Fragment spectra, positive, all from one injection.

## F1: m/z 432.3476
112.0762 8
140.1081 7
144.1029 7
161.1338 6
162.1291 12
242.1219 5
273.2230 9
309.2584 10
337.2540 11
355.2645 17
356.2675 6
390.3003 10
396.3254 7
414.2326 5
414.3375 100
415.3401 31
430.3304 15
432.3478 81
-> Best ion formula, uncertain: C27H46NO3+. Confidence 0.84. RT 3.9 min.
Assigned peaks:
112.0762: C6H10NO+
140.1081: C8H14NO+
144.1029: C7H14NO2+
161.1338: C12H17+
162.1291: C11H16N+
273.2230: C19H29O+
337.2540: C24H33O+
355.2645: C24H35O2+
390.3003: C24H40NO3+
396.3254: C27H42NO+
414.3375: C27H44NO2+
432.3478: precursor

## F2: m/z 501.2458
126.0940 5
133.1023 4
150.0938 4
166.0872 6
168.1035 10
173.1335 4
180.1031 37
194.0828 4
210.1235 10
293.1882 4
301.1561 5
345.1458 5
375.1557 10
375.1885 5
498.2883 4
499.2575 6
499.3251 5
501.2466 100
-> Ion formula C26H38NaO8+; adduct and structure open. Another ion of the same compound would help confirm this. RT 3.8 min.

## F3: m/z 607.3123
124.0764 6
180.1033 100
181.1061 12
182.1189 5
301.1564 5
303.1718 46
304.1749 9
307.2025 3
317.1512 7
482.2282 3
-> C33H43N4O7+; most likely C33H42N4O7 as [M+H]+. No structure assigned. Confidence 0.77. RT 3.8 min.
Assigned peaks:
124.0764: C7H10NO+
180.1033: C10H14NO2+
182.1189: C10H16NO2+
301.1564: C17H21N2O3+
303.1718: C17H23N2O3+
317.1512: C17H21N2O4+

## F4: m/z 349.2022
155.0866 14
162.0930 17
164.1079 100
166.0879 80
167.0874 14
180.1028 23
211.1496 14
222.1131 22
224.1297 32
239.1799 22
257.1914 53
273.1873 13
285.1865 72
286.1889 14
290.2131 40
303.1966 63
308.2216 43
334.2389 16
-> C20H29O5+; most likely C20H28O5 as [M+H]+. No structure assigned. Much of the strong signal is not assigned to this ion. RT 3.7 min.

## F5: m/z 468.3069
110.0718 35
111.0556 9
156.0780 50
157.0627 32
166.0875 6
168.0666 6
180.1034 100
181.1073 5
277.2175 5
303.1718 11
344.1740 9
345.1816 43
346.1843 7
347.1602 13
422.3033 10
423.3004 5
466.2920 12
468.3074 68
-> Best ion formula, uncertain: C24H42N3O6+. Confidence 0.77. RT 3.6 min.
Assigned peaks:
110.0718: C5H8N3+
111.0556: C5H7N2O+
156.0780: C6H10N3O2+
157.0627: C6H9N2O3+
166.0875: C9H12NO2+
168.0666: C8H10NO3+
180.1034: C10H14NO2+
277.2175: C18H29O2+
422.3033: C23H40N3O4+
468.3074: precursor

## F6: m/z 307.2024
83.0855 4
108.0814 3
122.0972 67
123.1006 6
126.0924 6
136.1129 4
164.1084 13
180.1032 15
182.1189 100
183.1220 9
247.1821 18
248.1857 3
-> Best ion formula, uncertain: C17H27N2O3+. Confidence 0.51. RT 3.8 min.
Assigned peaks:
83.0855: C6H11+
122.0972: C8H12N+
126.0924: C7H12NO+
164.1084: C10H14NO+
180.1032: C10H14NO2+
182.1189: C10H16NO2+
247.1821: C15H23N2O+

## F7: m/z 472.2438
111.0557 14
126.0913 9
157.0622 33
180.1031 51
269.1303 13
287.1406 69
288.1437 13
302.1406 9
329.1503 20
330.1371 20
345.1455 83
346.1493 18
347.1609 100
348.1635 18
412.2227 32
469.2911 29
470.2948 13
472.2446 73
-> Losses from the precursor: C2H4O2 to 412.2227. Formula: undetermined. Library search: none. RT 3.8 min.

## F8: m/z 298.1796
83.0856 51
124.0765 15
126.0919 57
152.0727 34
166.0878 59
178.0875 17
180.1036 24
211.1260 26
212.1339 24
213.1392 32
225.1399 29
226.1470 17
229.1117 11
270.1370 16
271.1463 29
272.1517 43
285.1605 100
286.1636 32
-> Fragments with one fitting formula: 83.0856 C6H11+. Formula: undetermined. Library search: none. RT 3.6 min.

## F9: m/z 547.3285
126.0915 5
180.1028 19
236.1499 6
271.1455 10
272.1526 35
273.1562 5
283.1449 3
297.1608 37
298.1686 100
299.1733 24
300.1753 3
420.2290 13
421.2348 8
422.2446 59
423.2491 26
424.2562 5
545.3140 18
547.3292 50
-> Best ion formula, uncertain: C32H43N4O4+. A better scan would help confirm this. Confidence 0.71. RT 3.8 min.
Assigned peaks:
126.0915: C7H12NO+
180.1028: C10H14NO2+
271.1455: C16H19N2O2+
297.1608: C18H21N2O2+
420.2290: C25H30N3O3+
422.2446: C25H32N3O3+
547.3292: precursor

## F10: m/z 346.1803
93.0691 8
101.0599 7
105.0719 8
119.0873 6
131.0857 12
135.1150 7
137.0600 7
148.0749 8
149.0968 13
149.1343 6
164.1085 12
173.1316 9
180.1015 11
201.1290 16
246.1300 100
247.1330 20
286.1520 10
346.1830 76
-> Fragments with one fitting formula: 149.1343 C11H17+. Ranked ion formulas (unconfirmed): C15H28N3O4S+ 0.12. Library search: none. RT 3.8 min.

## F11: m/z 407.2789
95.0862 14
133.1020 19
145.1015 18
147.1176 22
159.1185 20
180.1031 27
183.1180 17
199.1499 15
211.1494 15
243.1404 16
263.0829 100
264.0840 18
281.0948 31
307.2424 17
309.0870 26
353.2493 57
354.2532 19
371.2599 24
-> Ion formula C24H39O5+; adduct and structure open. Likely class: Steroids and steroid derivatives. Confidence 0.96. RT 3.9 min.
Assigned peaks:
95.0862: C7H11+
133.1020: C10H13+
145.1015: C11H13+
147.1176: C11H15+
159.1185: C12H15+
183.1180: C14H15+
199.1499: C15H19+
211.1494: C16H19+
307.2424: C23H31+
353.2493: C24H33O2+
371.2599: C24H35O3+

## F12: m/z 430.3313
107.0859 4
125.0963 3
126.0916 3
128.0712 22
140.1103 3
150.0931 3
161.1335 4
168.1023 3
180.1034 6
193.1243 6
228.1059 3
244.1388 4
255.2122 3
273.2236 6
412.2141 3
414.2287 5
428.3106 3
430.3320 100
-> Ion formula C27H44NO3+; adduct and structure open. A better scan would help confirm this. Confidence 0.95. RT 3.7 min.
Assigned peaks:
107.0859: C8H11+
125.0963: C8H13O+
126.0916: C7H12NO+
128.0712: C6H10NO2+
150.0931: C9H12NO+
161.1335: C12H17+
168.1023: C9H14NO2+
180.1034: C10H14NO2+
193.1243: C12H17O2+
255.2122: C19H27+
273.2236: C19H29O+
430.3320: precursor

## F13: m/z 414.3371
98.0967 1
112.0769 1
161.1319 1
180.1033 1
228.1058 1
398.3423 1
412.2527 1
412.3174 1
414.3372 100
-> Best ion formula, uncertain: C27H44NO2+. RT 3.9 min.

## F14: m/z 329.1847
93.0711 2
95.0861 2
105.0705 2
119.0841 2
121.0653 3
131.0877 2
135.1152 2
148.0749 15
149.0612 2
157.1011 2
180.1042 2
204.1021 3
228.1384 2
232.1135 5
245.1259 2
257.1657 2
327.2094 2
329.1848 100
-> Best ion formula, uncertain: C17H26N2NaO3+. A better scan would help confirm this. Confidence 0.72. RT 3.8 min.
Assigned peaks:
93.0711: C7H9+
95.0861: C7H11+
105.0705: C8H9+
121.0653: C8H9O+
131.0877: C10H11+
149.0612: C9H9O2+
180.1042: C10H14NO2+
245.1259: C12H18N2NaO2+
329.1848: precursor

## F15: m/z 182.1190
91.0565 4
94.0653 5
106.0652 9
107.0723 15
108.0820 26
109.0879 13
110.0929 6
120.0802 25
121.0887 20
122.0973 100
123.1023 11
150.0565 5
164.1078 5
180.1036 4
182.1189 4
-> C10H16NO2+; most likely C10H15NO2 as [M+H]+. No structure assigned. Confidence 0.73. RT 3.9 min.
Assigned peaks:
94.0653: C6H8N+
106.0652: C7H8N+
108.0820: C7H10N+
120.0802: C8H10N+
122.0973: C8H12N+
164.1078: C10H14NO+
182.1189: precursor

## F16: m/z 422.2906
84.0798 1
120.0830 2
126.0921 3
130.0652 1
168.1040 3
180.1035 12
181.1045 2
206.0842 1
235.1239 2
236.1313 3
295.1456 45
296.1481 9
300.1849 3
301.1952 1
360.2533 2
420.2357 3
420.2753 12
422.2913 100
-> Ranked ion formulas (unconfirmed): C24H40NO5+ 0.62. Under C24H40NO5+: assigned ions: 360.2533 C22H34NO3+, 300.1849 C15H26NO5+, 236.1313 C13H18NO3+, 180.1035 C10H14NO2+, 168.1040 C9H14NO2+. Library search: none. RT 3.8 min.

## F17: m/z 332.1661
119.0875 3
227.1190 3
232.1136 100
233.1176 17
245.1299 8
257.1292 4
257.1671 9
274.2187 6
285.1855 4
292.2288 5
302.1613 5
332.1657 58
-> Ranked ion formulas (unconfirmed): C15H27NO5P+ 0.09. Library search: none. RT 3.7 min.

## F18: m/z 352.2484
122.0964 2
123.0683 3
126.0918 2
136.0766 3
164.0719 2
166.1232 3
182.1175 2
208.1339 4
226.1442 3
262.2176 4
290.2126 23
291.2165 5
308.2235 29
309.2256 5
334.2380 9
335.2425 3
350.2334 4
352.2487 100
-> C20H34NO4+; most likely C20H33NO4 as [M+H]+. No structure assigned. Confidence 0.85. RT 3.7 min.
Assigned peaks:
122.0964: C8H12N+
126.0918: C7H12NO+
136.0766: C8H10NO+
164.0719: C9H10NO2+
166.1232: C10H16NO+
182.1175: C10H16NO2+
208.1339: C12H18NO2+
226.1442: C12H20NO3+
262.2176: C17H28NO+
290.2126: C18H28NO2+
308.2235: C18H30NO3+
334.2380: C20H32NO3+
352.2487: precursor

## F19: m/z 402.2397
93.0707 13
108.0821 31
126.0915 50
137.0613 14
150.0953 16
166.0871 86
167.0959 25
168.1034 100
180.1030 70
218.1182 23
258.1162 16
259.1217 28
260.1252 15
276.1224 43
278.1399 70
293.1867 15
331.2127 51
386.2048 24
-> Fragments with one fitting formula: 108.0821 C7H10N+, 93.0707 C7H9+. Ranked ion formulas (unconfirmed): C22H32N3O4+ 0.17. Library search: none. RT 3.7 min.

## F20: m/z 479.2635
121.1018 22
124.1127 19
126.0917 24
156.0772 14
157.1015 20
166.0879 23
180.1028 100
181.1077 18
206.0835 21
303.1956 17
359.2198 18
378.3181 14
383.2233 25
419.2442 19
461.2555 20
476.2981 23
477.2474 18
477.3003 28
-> Losses from the precursor: H2O to 461.2555, C2H4O2 to 419.2442. Formula: undetermined. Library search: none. RT 3.7 min.

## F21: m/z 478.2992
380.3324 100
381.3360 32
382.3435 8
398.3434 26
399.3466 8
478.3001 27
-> Best ion formula, uncertain: C27H44NO4S+. Confidence 0.63. RT 3.9 min.
Assigned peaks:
380.3324: C27H42N+
398.3434: C27H44NO+
478.3001: precursor

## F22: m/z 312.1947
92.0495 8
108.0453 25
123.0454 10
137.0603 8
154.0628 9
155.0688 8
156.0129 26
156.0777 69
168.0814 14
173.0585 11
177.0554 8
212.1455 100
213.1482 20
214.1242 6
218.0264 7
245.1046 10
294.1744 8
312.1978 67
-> Formula: undetermined. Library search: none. RT 3.8 min.

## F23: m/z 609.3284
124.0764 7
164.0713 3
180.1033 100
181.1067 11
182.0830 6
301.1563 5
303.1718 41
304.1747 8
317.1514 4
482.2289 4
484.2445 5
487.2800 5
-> C33H45N4O7+; most likely C33H44N4O7 as [M+H]+. No structure assigned. Confidence 0.86. RT 3.9 min.
Structure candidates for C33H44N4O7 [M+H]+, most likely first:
CCC1=C(C)C(Cc2[nH]c(Cc3[nH]c(CC4NC(=O)C(C)=C4CCO)c(C)c3CCC(=O)O)c(CCC(=O)O)c2C)NC1=O: 30%
CC=C1C(=O)NC(Cc2[nH]c(Cc3[nH]c(=CC4NC(=O)C(C)C4CC)c(=CO)c3CCC(=O)O)c(CCC(=O)O)c2C)C1C: 4%
CCC1C(=O)NC(Cc2[nH]c(Cc3[nH]c(C=C4NC(=O)C(C)C4CC)c(C)c3CCC(=O)O)c(CCC(=O)O)c2C)C1=CO: 4%
other: 62%
Assigned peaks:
124.0764: C7H10NO+
180.1033: C10H14NO2+
182.0830: C9H12NO3+
301.1563: C17H21N2O3+
303.1718: C17H23N2O3+
317.1514: C17H21N2O4+
482.2289: C26H32N3O6+
484.2445: C26H34N3O6+
487.2800: C27H39N2O6+

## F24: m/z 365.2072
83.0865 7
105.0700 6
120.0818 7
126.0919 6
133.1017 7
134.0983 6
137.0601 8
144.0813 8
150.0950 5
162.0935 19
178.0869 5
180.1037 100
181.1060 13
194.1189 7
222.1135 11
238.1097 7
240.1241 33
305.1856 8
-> Fragments with one fitting formula: 120.0818 C8H10N+, 83.0865 C6H11+. Formula: undetermined. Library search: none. RT 3.7 min.

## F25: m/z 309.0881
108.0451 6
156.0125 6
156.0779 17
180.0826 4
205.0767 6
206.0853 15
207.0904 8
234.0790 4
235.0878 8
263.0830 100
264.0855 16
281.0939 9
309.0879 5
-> Likely Flazin, O=C(O)c1cc2c([nH]c3ccccc32)c(-c2ccc(CO)o2)n1 (C17H12N2O4, [M+H]+). Confidence 0.80. RT 3.6 min.
Structure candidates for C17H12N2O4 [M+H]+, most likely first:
Flazin, O=C(O)c1cc2c([nH]c3ccccc32)c(-c2ccc(CO)o2)n1: 80%
other: 20%
Assigned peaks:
108.0451: C6H6NO+
205.0767: C14H9N2+
235.0878: C15H11N2O+
263.0830: C16H11N2O2+
281.0939: C16H13N2O3+
309.0879: precursor

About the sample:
Sample origin: Homo sapiens
Mass spectrometer: maXis
Preparation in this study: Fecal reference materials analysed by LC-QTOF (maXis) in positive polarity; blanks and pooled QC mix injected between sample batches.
Sample metadata: method: positive polarity, maXis Q-TOF; material: homogenized human fecal material
Data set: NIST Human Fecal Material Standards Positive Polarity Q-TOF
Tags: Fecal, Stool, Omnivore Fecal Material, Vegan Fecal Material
